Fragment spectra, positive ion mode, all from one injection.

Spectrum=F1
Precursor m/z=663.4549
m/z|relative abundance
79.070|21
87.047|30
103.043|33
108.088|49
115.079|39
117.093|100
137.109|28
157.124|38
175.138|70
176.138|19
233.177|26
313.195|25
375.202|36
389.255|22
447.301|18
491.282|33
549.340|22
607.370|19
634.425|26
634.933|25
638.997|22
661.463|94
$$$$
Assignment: No annotation. Eluted at 8.2 min.

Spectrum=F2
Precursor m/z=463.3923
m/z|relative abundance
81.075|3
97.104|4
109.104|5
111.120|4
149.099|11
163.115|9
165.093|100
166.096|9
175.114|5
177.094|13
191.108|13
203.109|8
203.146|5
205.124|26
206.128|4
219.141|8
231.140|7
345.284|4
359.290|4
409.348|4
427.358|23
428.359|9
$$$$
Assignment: Candidate ion formulas, none certain: C28H51N2O3+, score 0.40. Eluted at 8.4 min.

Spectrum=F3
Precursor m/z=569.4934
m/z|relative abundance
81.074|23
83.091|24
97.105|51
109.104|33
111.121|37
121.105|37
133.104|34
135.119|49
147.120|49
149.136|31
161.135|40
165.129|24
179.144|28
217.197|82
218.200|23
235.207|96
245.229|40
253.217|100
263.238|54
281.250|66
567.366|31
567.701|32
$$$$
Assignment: No annotation. Eluted at 8.4 min.

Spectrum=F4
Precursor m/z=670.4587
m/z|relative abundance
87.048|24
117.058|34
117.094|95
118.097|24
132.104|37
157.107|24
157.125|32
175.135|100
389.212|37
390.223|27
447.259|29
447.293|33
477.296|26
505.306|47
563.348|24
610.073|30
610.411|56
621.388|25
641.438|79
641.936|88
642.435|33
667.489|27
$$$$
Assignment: No annotation. Eluted at 8.5 min.

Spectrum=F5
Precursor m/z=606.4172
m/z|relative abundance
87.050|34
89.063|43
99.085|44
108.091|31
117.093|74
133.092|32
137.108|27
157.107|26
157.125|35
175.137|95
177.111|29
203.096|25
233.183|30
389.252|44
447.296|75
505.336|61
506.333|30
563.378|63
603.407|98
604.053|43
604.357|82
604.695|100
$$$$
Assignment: Unassigned. Eluted at 8.7 min.

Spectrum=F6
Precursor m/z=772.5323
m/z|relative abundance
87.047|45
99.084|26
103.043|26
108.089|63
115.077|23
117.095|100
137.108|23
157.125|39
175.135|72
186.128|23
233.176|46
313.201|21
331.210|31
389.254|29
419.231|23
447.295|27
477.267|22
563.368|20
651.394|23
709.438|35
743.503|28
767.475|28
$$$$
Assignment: Unknown. Eluted at 8.8 min.

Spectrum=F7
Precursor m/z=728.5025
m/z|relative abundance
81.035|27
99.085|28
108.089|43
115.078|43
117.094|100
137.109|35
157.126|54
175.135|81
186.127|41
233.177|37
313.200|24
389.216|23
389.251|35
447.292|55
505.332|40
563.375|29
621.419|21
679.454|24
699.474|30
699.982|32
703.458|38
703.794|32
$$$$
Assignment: No annotation. Eluted at 8.9 min.

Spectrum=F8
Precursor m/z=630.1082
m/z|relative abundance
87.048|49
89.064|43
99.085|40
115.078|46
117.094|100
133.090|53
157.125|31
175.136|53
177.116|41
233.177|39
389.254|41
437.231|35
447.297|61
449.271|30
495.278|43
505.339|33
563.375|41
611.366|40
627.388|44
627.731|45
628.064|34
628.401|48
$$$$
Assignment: Likely siloxane background ion. This scan alone may not settle the call. Eluted at 9.0 min.

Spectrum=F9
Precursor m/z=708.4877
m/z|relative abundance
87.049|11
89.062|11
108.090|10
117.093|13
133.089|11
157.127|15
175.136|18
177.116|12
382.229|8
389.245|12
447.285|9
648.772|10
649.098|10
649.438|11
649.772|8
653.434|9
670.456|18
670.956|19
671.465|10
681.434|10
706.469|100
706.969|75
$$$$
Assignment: Unknown. Eluted at 9.1 min.

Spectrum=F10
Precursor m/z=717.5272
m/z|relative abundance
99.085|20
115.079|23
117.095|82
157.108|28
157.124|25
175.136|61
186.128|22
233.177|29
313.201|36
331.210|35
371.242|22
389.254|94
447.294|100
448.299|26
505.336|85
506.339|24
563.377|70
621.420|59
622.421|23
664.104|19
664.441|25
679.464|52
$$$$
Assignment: Unknown. Eluted at 9.2 min.

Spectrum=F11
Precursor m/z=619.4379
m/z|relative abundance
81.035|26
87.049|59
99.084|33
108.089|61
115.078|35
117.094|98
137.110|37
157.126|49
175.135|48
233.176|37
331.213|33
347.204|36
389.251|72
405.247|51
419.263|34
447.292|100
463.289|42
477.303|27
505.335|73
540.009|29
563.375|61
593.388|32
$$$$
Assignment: Losses from the precursor: C4H8 to 563.375. Eluted at 9.9 min.

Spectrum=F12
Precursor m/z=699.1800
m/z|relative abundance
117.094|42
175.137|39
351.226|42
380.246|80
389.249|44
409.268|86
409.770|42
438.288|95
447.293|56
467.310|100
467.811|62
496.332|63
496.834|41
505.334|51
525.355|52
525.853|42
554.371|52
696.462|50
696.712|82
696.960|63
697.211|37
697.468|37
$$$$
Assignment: Unknown. Eluted at 11.3 min.

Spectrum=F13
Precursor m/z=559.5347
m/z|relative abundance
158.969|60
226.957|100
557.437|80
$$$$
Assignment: Likely inorganic or metal-containing ion. Eluted at 11.4 min.

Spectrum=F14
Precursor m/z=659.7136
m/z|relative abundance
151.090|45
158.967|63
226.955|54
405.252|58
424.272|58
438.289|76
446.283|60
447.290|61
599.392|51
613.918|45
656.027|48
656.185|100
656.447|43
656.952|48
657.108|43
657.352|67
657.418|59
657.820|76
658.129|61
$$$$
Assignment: Likely inorganic or metal-containing ion. This scan alone may not settle the call. Eluted at 12.1 min.

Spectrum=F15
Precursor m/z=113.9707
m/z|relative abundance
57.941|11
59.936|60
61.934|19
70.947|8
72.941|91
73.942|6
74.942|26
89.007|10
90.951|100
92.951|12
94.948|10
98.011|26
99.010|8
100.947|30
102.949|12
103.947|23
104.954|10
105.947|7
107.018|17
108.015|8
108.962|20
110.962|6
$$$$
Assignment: Likely inorganic or metal-containing ion. Eluted at 12.4 min.

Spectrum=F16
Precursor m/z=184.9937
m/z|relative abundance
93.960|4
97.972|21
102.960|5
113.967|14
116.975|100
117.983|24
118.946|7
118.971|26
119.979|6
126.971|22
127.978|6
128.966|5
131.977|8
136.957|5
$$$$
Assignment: Likely inorganic or metal-containing ion. Eluted at 12.4 min.

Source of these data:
Organism or sample type: Mus musculus
Instrument: impact
Latitude and longitude as deposited: 32.84 N, 117.26 W
Time: day 28 post-infection
Infection phase: post
Treatment: uninfected control
Method: LC-MS C18 positive ESI, maXis Impact
Material: feces
Extract: 50% methanol
Health: healthy
